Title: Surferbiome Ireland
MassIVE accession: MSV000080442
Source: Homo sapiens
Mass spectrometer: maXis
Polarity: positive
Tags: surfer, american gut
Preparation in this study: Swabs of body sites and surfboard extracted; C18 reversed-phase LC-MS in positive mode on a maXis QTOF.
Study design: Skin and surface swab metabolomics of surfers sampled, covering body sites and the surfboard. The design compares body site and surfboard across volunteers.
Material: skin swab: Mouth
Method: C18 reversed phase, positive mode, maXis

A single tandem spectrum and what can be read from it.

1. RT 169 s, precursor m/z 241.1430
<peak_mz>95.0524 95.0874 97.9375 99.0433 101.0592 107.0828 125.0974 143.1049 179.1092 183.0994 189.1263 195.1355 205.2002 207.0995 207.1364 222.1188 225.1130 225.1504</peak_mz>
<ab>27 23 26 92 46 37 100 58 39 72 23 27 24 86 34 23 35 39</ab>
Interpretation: Ion formula probably C13H21O4+. This scan alone may not settle the call.
